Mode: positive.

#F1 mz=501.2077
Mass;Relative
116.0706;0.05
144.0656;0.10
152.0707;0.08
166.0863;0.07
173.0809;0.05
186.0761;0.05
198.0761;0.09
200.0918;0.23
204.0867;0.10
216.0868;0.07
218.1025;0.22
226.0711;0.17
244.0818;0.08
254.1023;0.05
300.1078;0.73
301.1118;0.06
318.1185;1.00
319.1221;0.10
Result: Formula candidates: C22H33N2O11+ (score 0.55, explains 92%). If C22H33N2O11+: peaks explained: 318.1185 C13H20NO8+, 300.1078 C13H18NO7+, 254.1023 C12H16NO5+, 244.0818 C10H14NO6+, 226.0711 C10H12NO5+, 218.1025 C9H16NO5+, 216.0868 C9H14NO5+, 204.0867 C8H14NO5+, 200.0918 C9H14NO4+, 198.0761 C9H12NO4+, 186.0761 C8H12NO4+, 173.0809 C8H13O4+, 166.0863 C9H12NO2+, 152.0707 C8H10NO2+, 144.0656 C6H10NO3+, 116.0706 C5H10NO2+. It comes off at 0.6 min.

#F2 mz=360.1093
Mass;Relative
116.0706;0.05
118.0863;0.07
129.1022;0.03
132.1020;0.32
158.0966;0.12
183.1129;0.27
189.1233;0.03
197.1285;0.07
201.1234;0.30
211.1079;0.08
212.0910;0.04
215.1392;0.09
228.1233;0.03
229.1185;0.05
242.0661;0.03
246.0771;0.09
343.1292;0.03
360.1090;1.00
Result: Tentative composition C13H23NNaO7S+. This ion alone may not settle the call. It comes off at 1.9 min.

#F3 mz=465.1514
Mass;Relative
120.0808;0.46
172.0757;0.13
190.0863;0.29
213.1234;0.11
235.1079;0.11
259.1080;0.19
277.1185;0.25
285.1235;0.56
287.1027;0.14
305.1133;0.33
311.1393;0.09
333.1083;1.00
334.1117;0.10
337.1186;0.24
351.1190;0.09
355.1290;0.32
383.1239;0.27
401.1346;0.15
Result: Formula candidates: C21H25N2O10+ (score 0.71, explains 97%); C22H29N2O5S2+ (score 0.11, explains 100%). If C21H25N2O10+: fragment formulas: 401.1346 C20H21N2O7+, 383.1239 C20H19N2O6+, 355.1290 C19H19N2O5+, 351.1190 C16H19N2O7+, 337.1186 C19H17N2O4+, 333.1083 C16H17N2O6+, 311.1393 C18H19N2O3+, 305.1133 C15H17N2O5+, 287.1027 C15H15N2O4+, 285.1235 C16H17N2O3+, 277.1185 C14H17N2O4+, 259.1080 C14H15N2O3+, 235.1079 C12H15N2O3+, 213.1234 C10H17N2O3+, 190.0863 C11H12NO2+, 172.0757 C11H10NO+. Precursor loses CH2O2 + H2O to 401.1346, C5H8O4 to 333.1083. It comes off at 2.7 min.

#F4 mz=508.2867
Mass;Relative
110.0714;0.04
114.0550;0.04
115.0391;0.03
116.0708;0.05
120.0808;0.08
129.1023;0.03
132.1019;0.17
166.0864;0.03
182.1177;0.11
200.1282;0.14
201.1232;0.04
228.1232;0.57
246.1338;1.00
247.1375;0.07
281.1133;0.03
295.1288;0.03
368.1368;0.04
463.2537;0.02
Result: By mass alone: 132.1019 C6H14NO2+, 116.0708 C5H10NO2+. It comes off at 3.0 min.

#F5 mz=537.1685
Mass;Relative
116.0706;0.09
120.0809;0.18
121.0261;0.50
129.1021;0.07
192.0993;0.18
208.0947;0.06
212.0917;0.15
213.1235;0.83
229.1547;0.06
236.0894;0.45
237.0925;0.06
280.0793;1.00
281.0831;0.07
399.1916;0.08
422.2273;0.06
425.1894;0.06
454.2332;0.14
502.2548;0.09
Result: C22H30N2NaO12+; most likely C11H15NO6 as [2M+Na]+. No structure assigned. Likely class: Carboxylic acids and derivatives. This ion alone may not settle the call. (p = 0.89). It comes off at 3.5 min.
Peak formulas, by exact mass: 280.0793 C11H15NNaO6+; 236.0894 C10H15NNaO4+; 229.1547 C11H21N2O3+; 213.1235 C10H17N2O3+; 212.0917 C10H14NO4+; 208.0947 C9H15NNaO3+; 192.0993 C9H15NNaO2+; 129.1021 C6H13N2O+; 121.0261 C5H6NaO2+; 116.0706 C5H10NO2+

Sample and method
Sample origin: Streptomyces sp. BK561
Acquired on: Q Exactive
Extract: methanol-water (1:1)
Method: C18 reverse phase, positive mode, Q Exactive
Medium: R2A
Material: culture supernatant
Strain: Streptomyces sp. BK561
Project: Populus trees 153 microbial isolates
Repository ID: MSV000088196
